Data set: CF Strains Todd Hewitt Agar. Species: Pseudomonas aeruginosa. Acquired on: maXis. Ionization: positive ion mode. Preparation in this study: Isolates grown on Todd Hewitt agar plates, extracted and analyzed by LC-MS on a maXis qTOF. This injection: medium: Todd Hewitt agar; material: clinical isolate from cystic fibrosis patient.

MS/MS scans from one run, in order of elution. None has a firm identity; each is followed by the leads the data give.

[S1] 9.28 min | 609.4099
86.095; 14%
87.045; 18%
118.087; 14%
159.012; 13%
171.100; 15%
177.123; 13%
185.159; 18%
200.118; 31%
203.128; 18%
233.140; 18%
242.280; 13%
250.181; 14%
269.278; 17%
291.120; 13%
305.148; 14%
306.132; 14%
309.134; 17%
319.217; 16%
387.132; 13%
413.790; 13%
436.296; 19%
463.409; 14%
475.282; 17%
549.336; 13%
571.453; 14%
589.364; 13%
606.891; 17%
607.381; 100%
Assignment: Low-mass fragments fit 118.087 C5H12NO2+, 87.045 C4H7O2+, 86.095 C5H12N+.

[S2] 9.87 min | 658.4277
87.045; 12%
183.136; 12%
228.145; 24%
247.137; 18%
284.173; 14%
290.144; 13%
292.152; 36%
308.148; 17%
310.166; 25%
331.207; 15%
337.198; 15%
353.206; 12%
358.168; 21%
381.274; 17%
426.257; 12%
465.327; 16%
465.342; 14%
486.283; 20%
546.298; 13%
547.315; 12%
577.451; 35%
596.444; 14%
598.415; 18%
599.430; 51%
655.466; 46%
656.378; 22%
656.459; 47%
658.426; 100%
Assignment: Low-mass fragments fit 87.045 C4H7O2+.

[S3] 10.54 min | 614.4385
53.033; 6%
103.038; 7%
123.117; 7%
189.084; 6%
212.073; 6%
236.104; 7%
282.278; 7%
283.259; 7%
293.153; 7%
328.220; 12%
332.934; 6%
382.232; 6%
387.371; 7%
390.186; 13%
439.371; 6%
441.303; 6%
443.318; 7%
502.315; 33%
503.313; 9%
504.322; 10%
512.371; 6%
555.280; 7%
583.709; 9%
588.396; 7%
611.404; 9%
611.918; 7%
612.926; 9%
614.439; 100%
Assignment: Low-mass fragments fit 123.117 C9H15+, 103.038 C4H7O3+.

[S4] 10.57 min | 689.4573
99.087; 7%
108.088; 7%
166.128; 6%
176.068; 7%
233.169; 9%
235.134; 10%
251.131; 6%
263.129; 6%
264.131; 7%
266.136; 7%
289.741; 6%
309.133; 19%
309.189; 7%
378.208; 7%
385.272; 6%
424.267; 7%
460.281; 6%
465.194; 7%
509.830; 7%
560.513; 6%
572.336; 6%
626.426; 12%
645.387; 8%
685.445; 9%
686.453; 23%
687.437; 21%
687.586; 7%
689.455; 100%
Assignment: Unassigned.

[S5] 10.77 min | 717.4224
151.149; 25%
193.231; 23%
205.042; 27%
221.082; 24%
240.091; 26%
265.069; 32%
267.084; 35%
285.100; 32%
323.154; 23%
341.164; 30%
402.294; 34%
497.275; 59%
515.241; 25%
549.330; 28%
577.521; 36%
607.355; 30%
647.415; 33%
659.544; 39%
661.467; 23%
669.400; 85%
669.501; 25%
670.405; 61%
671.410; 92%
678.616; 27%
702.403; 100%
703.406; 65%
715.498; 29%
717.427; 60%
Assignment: Low-mass fragments fit 151.149 C11H19+.

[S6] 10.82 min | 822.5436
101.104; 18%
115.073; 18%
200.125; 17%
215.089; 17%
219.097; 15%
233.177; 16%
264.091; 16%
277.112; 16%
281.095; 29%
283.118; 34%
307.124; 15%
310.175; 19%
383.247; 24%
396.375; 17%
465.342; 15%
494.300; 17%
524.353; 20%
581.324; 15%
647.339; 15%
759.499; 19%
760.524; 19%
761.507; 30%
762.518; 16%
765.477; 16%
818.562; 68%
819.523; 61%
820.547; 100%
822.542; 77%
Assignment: Mass differences fit C2H4O2 to 762.518.
